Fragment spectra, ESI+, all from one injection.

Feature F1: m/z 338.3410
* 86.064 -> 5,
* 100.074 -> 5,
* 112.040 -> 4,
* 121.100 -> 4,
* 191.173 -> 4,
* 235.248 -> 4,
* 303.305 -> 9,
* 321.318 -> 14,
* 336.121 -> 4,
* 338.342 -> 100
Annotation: Tentative composition C22H44NO+. Observed at 527 s.

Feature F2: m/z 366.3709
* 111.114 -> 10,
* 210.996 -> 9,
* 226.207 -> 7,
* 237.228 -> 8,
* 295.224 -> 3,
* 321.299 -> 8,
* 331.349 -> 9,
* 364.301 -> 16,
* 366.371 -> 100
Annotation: Tentative composition C24H48NO+. A better scan would help confirm this. Observed at 528 s.

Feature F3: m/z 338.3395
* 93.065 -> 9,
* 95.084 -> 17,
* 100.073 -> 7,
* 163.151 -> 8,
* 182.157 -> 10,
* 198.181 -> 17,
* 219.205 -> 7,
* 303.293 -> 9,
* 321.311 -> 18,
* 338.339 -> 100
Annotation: Ion formula C22H44NO+; adduct and structure open. A better scan would help confirm this. Observed at 529 s.

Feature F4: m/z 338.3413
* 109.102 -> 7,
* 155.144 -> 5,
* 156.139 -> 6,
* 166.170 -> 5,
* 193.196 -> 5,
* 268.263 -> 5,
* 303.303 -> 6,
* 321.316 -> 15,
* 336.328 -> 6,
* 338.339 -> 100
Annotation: Losses from the precursor: H2O + NH3 to 303.303. Fragments with one fitting formula: 156.139 C9H18NO+, 155.144 C10H19O+. Observed at 530 s.

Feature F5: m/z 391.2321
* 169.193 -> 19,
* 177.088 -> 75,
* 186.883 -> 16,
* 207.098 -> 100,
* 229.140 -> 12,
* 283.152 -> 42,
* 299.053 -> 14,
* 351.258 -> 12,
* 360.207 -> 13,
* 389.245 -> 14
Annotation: [M+H]+ of C15H30N6O6, probably Hexa(methoxymethyl)melamine, COCN(COC)c1nc(N(COC)COC)nc(N(COC)COC)n1. Class: Organonitrogen compounds. Observed at 537 s.
Possible structures for C15H30N6O6 [M+H]+ (probability): Hexa(methoxymethyl)melamine, COCN(COC)c1nc(N(COC)COC)nc(N(COC)COC)n1 (0.87); something else (0.13)
Assigned peaks: 283.152: C13H21N3O4+•; 229.140: C8H17N6O2+

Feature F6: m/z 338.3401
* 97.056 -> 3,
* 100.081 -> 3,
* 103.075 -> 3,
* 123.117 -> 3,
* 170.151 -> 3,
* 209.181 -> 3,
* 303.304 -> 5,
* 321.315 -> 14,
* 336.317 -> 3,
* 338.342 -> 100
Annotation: Ion formula C22H44NO+; adduct and structure open. A better scan would help confirm this. Observed at 537 s.

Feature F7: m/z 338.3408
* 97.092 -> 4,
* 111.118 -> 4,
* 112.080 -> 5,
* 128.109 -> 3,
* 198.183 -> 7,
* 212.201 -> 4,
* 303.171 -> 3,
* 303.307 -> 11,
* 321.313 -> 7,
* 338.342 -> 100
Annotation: Ion C22H44NO+, likely [M+H]+ of C22H43NO; structure open. Observed at 539 s.

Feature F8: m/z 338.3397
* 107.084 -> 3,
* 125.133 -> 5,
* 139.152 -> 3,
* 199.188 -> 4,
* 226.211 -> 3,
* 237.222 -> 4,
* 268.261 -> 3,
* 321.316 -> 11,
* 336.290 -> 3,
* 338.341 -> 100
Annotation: Tentative composition C22H44NO+. A better scan would help confirm this. Observed at 540 s.

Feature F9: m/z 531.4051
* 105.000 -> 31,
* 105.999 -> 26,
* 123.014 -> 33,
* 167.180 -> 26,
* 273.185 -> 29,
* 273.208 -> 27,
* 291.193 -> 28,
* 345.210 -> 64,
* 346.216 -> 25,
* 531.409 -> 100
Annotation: [M+H]+ of C30H58O5S; a weak lead is CCCCCCCCCCCCOC(=O)CCSCCC(=O)OCCCCCCC(O)CCCCC or something close to it. Observed at 540 s.

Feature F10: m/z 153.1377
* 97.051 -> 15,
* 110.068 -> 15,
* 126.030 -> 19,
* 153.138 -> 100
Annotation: Tentative composition C9H17N2+. A better scan would help confirm this. Observed at 541 s.

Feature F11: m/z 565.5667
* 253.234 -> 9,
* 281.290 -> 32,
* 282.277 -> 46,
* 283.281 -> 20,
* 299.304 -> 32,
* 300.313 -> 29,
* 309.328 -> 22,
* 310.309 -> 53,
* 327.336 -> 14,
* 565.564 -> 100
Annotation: [M+H]+ of C36H72N2O2; probably N-[2-(hexadecanoylamino)ethyl]octadecanamide, CCCCCCCCCCCCCCCCCC(=O)NCCNC(=O)CCCCCCCCCCCCCCC or a near isomer. Observed at 541 s.
Possible structures for C36H72N2O2 [M+H]+ (probability): N-[2-(hexadecanoylamino)ethyl]octadecanamide, CCCCCCCCCCCCCCCCCC(=O)NCCNC(=O)CCCCCCCCCCCCCCC (0.71); something else (0.29)
Assigned peaks: 565.564: C36H73N2O2+ precursor; 327.336: C20H43N2O+; 310.309: C20H40NO+; 309.328: C20H41N2+; 299.304: C18H39N2O+; 282.277: C18H36NO+

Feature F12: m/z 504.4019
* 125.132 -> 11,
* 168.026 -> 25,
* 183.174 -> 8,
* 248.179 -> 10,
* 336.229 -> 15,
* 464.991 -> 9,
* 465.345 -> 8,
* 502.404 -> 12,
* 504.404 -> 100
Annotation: Tentative composition C31H54NO4+. A better scan would help confirm this. Observed at 549 s.

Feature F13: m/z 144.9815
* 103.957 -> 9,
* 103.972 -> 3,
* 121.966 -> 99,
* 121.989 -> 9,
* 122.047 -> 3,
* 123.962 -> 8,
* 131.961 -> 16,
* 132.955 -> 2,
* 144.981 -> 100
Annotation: Reads as inorganic or metal-containing ion. Observed at 552 s.

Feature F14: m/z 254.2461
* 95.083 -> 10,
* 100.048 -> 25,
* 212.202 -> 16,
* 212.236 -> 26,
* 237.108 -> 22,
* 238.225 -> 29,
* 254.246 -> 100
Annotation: Tentative composition C16H32NO+. A better scan would help confirm this. Observed at 552 s.

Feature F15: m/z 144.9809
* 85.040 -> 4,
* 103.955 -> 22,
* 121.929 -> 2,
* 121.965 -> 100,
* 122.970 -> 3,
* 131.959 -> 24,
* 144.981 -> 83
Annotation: Reads as inorganic or metal-containing ion. Observed at 554 s.

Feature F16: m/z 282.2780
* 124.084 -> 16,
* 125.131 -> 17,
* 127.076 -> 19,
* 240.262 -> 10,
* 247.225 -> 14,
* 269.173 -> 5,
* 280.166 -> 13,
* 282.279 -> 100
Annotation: Tentative composition C18H36NO+. A better scan would help confirm this. Observed at 555 s.

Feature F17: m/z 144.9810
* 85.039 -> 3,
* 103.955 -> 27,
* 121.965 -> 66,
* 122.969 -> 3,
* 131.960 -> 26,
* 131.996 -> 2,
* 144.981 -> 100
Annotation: Reads as inorganic or metal-containing ion. Observed at 556 s.

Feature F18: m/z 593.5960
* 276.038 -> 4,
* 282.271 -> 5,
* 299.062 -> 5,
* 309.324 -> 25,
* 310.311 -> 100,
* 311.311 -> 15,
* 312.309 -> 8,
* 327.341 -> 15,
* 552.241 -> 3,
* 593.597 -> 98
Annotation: Ion C38H77N2O2+, likely [M+H]+ of C38H76N2O2; structure open. A better scan would help confirm this. Observed at 556 s.
Possible structures for C38H76N2O2 [M+H]+ (probability): CCCCCCCCCCCCCCCCCC(=O)NCCNC(=O)CCCCCCCCCCCCCCCCC (0.41); CC(C)CCCCCCCCCCCCCCC(=O)NCCNC(=O)CCCCCCCCCCCCCCC(C)C (0.05); something else (0.54)
Assigned peaks: 593.597: C38H77N2O2+ precursor; 310.311: C20H40NO+; 309.324: C20H41N2+

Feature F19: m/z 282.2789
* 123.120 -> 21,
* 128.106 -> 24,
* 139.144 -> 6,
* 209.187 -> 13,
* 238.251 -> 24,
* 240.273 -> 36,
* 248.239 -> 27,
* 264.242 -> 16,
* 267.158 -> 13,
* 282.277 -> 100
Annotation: Tentative composition C18H36NO+. Observed at 556 s.

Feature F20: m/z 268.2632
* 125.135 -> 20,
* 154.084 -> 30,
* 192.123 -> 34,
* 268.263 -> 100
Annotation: Tentative composition C17H34NO+. A better scan would help confirm this. Observed at 558 s.

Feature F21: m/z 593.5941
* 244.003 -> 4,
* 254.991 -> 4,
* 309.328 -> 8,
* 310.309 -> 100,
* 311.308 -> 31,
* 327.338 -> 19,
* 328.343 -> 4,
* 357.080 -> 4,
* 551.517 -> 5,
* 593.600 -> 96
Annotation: [M+H]+ of C38H76N2O2; probably CCCCCCCCCCCCCCCCCC(=O)NCCNC(=O)CCCCCCCCCCCCCCCCC or a near isomer. Class: Fatty Acyls. Observed at 559 s.
Possible structures for C38H76N2O2 [M+H]+ (probability): CCCCCCCCCCCCCCCCCC(=O)NCCNC(=O)CCCCCCCCCCCCCCCCC (0.73); something else (0.27)
Assigned peaks: 593.600: C38H77N2O2+ precursor; 327.338: C20H43N2O+; 311.308: C19H39N2O+; 310.309: C20H40NO+; 309.328: C20H41N2+

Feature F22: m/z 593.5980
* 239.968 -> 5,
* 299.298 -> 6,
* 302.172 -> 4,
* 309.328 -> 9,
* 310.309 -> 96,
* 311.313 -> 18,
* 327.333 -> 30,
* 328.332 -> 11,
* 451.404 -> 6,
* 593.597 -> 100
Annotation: [M+H]+ of C38H76N2O2; a weak lead is CCCCCCCCCCCCCCCCCC(=O)NCCNC(=O)CCCCCCCCCCCCCCCCC or something close to it. A better scan would help confirm this. Observed at 560 s.
Possible structures for C38H76N2O2 [M+H]+ (probability): CCCCCCCCCCCCCCCCCC(=O)NCCNC(=O)CCCCCCCCCCCCCCCCC (0.61); CC(C)CCCCCCCCCCCCCCC(=O)NCCNC(=O)CCCCCCCCCCCCCCC(C)C (0.05); something else (0.34)
Assigned peaks: 593.597: C38H77N2O2+ precursor; 310.309: C20H40NO+

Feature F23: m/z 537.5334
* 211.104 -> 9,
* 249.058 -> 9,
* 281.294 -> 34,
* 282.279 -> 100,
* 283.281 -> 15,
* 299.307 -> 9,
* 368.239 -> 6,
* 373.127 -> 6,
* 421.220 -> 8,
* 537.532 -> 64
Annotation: [M+H]+ of C34H68N2O2; a weak lead is N-[2-(hexadecanoylamino)ethyl]hexadecanamide, CCCCCCCCCCCCCCCC(=O)NCCNC(=O)CCCCCCCCCCCCCCC or something close to it. Class: Fatty Acyls. Observed at 563 s.
Possible structures for C34H68N2O2 [M+H]+ (probability): N-[2-(hexadecanoylamino)ethyl]hexadecanamide, CCCCCCCCCCCCCCCC(=O)NCCNC(=O)CCCCCCCCCCCCCCC (0.66); something else (0.34)
Assigned peaks: 537.532: C34H69N2O2+ precursor; 299.307: C18H39N2O+; 282.279: C18H36NO+; 281.294: C18H37N2+

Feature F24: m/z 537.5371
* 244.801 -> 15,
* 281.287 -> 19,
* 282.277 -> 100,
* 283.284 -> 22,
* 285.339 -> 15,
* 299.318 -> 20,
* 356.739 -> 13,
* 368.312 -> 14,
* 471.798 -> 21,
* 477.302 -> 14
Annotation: Tentative composition C34H69N2O2+. A better scan would help confirm this. Observed at 566 s.

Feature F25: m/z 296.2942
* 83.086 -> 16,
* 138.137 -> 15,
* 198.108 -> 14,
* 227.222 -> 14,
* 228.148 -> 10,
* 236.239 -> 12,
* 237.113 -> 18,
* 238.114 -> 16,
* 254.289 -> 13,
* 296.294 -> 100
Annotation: Tentative composition C19H38NO+. A better scan would help confirm this. Observed at 570 s.

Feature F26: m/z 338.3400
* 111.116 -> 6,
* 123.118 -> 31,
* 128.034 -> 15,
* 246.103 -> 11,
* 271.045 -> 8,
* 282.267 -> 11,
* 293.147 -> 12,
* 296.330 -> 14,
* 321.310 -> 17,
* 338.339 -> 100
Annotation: Losses from the precursor: C2H2O to 296.330. Fragments with one fitting formula: 128.034 C5H6NO3+, 123.118 C9H15+, 111.116 C8H15+. Observed at 573 s.

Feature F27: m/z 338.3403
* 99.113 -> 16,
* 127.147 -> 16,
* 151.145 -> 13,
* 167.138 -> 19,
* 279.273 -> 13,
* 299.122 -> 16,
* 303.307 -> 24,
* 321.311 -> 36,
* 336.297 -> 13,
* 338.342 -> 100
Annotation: Tentative composition C22H44NO+. A better scan would help confirm this. Observed at 576 s.

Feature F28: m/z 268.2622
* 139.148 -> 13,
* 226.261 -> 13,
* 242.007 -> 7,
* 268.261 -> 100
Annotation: Tentative composition C17H34NO+. A better scan would help confirm this. Observed at 584 s.

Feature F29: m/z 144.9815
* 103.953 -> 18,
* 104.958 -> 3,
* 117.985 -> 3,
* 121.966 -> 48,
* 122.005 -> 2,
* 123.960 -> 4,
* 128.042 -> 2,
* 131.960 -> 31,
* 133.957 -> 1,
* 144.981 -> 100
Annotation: Reads as inorganic or metal-containing ion. Observed at 585 s.

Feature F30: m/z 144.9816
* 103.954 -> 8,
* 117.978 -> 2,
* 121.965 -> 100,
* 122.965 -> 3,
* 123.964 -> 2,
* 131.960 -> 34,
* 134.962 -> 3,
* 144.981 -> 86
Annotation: Reads as inorganic or metal-containing ion. Observed at 586 s.

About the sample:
MS platform: maXis
Preparation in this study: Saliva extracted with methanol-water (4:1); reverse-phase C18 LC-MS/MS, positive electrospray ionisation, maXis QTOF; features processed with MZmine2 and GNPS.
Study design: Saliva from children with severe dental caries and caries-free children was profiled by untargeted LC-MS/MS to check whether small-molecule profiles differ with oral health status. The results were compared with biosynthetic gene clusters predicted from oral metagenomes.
Run details: method: C18 reverse phase, ESI positive, maXis; run type: pooled QC
Title: Children Saliva
